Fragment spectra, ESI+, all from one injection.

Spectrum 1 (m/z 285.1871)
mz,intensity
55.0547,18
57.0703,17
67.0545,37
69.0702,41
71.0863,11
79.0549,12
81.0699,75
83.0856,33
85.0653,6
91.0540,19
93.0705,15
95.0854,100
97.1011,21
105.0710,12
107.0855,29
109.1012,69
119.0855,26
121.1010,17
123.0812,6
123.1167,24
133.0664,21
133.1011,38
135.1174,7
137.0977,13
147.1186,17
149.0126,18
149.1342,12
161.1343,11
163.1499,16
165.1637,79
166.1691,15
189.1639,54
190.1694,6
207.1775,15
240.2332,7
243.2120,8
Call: Low-mass fragments fit 165.1637 C12H21+, 135.1174 C10H15+, 123.1167 C9H15+, 123.0812 C8H11O+, 121.1010 C9H13+, 109.1012 C8H13+, 107.0855 C8H11+, 97.1011 C7H13+, 95.0854 C7H11+, 93.0705 C7H9+, 85.0653 C5H9O+, 83.0856 C6H11+, 81.0699 C6H9+, 79.0549 C6H7+, 71.0863 C5H11+, 69.0702 C5H9+, 67.0545 C5H7+, 57.0703 C4H9+, 55.0547 C4H7+. It comes off at 4.3 min.

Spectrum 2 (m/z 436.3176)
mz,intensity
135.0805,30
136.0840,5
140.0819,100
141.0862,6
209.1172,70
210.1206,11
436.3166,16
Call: Tentative formulas, best first: C24H42N3O4+, score 0.30. It comes off at 4.3 min.

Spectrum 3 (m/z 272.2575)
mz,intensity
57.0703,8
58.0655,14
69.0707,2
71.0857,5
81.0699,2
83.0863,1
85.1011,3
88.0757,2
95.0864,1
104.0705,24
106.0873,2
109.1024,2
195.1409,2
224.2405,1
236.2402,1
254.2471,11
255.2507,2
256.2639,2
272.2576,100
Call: [M+H]+ of C16H33NO2; a weak lead is 2-(Dodecyldimethylammonio)acetate, CCCCCCCCCCCC[N+](C)(C)CC(=O)[O-] or something close to it. It comes off at 4.4 min.
Ranked candidates for C16H33NO2 [M+H]+: 2-(Dodecyldimethylammonio)acetate, CCCCCCCCCCCC[N+](C)(C)CC(=O)[O-]: 0.70 | none of these: 0.30
Annotated peaks: 57.0703 C4H9+ | 58.0655 C3H8N+ | 69.0707 C5H9+ | 71.0857 C5H11+ | 81.0699 C6H9+ (C10H25NO2 lost) | 83.0863 C6H11+ (C10H23NO2 lost) | 85.1011 C6H13+ (C10H21NO2 lost) | 88.0757 C4H10NO+ (C12H24O lost) | 95.0864 C7H11+ (C9H23NO2 lost) | 104.0705 C4H10NO2+ (C12H24 lost) | 254.2471 C16H32NO+ (H2O lost) | 272.2576 C16H34NO2+ precursor

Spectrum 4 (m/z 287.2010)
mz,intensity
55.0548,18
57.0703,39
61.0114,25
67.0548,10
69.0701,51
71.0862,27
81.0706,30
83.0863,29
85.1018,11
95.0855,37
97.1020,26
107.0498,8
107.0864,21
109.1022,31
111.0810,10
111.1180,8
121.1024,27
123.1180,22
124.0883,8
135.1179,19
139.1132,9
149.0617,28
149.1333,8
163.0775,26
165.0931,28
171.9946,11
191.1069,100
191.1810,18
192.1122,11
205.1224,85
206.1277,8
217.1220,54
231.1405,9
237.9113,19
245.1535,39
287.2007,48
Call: Ion formula probably C19H27O2+. It comes off at 4.5 min.
Ranked candidates for C19H26O2 [M+H]+: Cannabichromevarin, CCCc1cc(O)c2c(c1)OC(C)(CCC=C(C)C)C=C2: 0.11 | C=C(C)C1CCC2(C)CC1c1c(O)cc(CCC)cc1O2: 0.05 | C=C(C)C1CCC2CC1c1c(O)cc(CCCC)cc1O2: 0.05 | Cannabidivarin, C=C(C)C1CCC(C)=CC1c1c(O)cc(CCC)cc1O: 0.05 | CCCc1cc2c3c(c1)OC(C)(C)C1CCC(C)(CC31)O2: 0.05 | none of these: 0.69
Annotated peaks: 55.0548 C4H7+ | 57.0703 C4H9+ | 67.0548 C5H7+ | 69.0701 C5H9+ | 71.0862 C5H11+ | 81.0706 C6H9+ | 83.0863 C6H11+ | 85.1018 C6H13+ | 95.0855 C7H11+ (C12H16O2 lost) | 97.1020 C7H13+ (C12H14O2 lost) | 107.0498 C7H7O+ (C12H20O lost) | 107.0864 C8H11+ (C11H16O2 lost) | 111.0810 C7H11O+ (C12H16O lost) | 149.1333 C11H17+ (C8H10O2 lost) | 191.1069 C12H15O2+ (C7H12 lost) | 205.1224 C13H17O2+ (C6H10 lost) | 217.1220 C14H17O2+ (C5H10 lost) | 245.1535 C16H21O2+ (C3H6 lost) | 287.2007 C19H27O2+ precursor

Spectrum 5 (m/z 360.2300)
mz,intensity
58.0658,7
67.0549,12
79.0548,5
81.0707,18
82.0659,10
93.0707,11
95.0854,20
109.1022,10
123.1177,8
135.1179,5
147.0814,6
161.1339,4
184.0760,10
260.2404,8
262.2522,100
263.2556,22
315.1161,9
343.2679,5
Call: Ion formula probably C18H35NO4P+. It comes off at 4.5 min.
Annotated peaks: 67.0549 C5H7+ | 79.0548 C6H7+ | 81.0707 C6H9+ | 93.0707 C7H9+ | 95.0854 C7H11+ | 123.1177 C9H15+ | 147.0814 C10H11O+ | 262.2522 C18H32N+ (H3PO4 lost)

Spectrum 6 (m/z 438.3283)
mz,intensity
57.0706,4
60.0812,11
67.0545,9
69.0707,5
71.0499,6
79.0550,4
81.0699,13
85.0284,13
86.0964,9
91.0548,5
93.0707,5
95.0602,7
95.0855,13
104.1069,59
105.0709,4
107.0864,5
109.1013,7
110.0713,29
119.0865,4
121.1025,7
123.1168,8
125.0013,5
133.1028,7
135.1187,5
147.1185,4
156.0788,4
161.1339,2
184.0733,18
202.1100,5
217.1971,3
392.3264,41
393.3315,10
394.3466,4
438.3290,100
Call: Low-mass fragments fit 123.1168 C9H15+, 109.1013 C8H13+, 107.0864 C8H11+, 104.1069 C5H14NO+, 95.0855 C7H11+, 95.0602 C5H7N2+, 93.0707 C7H9+, 91.0548 C7H7+, 86.0964 C5H12N+, 85.0284 C4H5O2+, 81.0699 C6H9+, 79.0550 C6H7+, 71.0499 C4H7O+, 69.0707 C5H9+, 67.0545 C5H7+, 60.0812 C3H10N+, 57.0706 C4H9+. It comes off at 4.7 min.

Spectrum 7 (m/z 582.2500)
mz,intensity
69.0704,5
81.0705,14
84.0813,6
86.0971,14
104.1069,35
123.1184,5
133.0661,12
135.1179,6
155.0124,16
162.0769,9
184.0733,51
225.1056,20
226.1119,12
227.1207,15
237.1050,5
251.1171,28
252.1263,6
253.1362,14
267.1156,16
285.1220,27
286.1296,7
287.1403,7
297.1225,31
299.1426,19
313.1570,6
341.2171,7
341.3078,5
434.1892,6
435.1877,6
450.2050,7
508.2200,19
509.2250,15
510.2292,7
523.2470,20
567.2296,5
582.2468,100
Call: Low-mass fragments fit 104.1069 C5H14NO+, 86.0971 C5H12N+, 84.0813 C5H10N+, 81.0705 C6H9+, 69.0704 C5H9+. It comes off at 4.8 min.

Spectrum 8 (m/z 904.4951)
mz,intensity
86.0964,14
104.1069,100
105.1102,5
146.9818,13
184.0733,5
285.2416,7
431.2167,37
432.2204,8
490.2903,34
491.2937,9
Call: Low-mass fragments fit 104.1069 C5H14NO+, 86.0964 C5H12N+. It comes off at 4.8 min.

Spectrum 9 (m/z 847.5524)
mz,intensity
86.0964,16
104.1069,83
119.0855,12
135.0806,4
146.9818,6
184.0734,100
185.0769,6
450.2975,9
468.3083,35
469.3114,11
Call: Low-mass fragments fit 119.0855 C9H11+, 104.1069 C5H14NO+, 86.0964 C5H12N+. It comes off at 4.8 min.

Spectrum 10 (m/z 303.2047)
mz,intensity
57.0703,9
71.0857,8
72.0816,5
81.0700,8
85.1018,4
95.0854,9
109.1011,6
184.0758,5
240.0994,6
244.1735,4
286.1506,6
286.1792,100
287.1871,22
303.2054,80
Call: Ion formula probably C18H27N2O2+. It comes off at 4.9 min.
Annotated peaks: 57.0703 C4H9+ | 71.0857 C5H11+ | 72.0816 C4H10N+ | 81.0700 C6H9+ | 85.1018 C6H13+ | 95.0854 C7H11+ | 109.1011 C8H13+ (C10H14N2O2 lost) | 286.1792 C18H24NO2+ (NH3 lost) | 287.1871 C18H25NO2+• | 303.2054 C18H27N2O2+ precursor

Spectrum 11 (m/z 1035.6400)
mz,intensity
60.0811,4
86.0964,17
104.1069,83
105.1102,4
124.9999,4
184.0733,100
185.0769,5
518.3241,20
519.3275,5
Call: Probably LPC 18:3, C26H48NO7P, as [2M+H]+. Another ion of the same compound would help confirm this. It comes off at 4.9 min.
Annotated peaks: 60.0811 C3H10N+ | 86.0964 C5H12N+ | 104.1069 C5H14NO+ | 124.9999 C2H6O4P+ | 184.0733 C5H15NO4P+

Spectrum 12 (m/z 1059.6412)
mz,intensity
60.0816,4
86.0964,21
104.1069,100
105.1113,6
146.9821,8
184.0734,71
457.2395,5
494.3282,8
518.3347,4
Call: Low-mass fragments fit 104.1069 C5H14NO+, 86.0964 C5H12N+. It comes off at 4.9 min.

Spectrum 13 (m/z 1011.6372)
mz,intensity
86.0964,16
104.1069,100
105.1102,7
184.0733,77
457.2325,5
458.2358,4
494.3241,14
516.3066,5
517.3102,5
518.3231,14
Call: A weak lead: LPC 17:2, C25H48NO7P, [2M+H]+. Another ion of the same compound would help confirm this. It comes off at 4.9 min.
Annotated peaks: 86.0964 C5H12N+ | 104.1069 C5H14NO+ | 184.0733 C5H15NO4P+ | 516.3066 C26H47NO7P+

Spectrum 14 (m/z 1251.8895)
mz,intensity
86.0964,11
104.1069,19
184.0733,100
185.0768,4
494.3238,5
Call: Low-mass fragments fit 104.1069 C5H14NO+, 86.0964 C5H12N+. It comes off at 4.9 min.

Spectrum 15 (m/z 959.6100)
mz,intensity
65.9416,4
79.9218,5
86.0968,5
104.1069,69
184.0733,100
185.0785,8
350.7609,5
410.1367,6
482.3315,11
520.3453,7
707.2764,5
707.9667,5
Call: Probably LPE 18:1, C23H46NO7P, as [2M+H]+. Another ion of the same compound would help confirm this. It comes off at 5.0 min.
Annotated peaks: 86.0968 C5H12N+ | 104.1069 C5H14NO+ | 184.0733 C5H15NO4P+

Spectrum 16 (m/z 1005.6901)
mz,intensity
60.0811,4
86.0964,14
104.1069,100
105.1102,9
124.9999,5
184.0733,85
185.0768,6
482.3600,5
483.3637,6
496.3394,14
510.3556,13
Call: Low-mass fragments fit 104.1069 C5H14NO+, 86.0964 C5H12N+. It comes off at 5.2 min.

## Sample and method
Organism: Homo sapiens
Instrument: Q Exactive
Preparation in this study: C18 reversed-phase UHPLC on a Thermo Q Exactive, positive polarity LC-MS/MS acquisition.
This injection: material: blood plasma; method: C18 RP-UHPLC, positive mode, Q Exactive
Data set: ONR HumanStudy
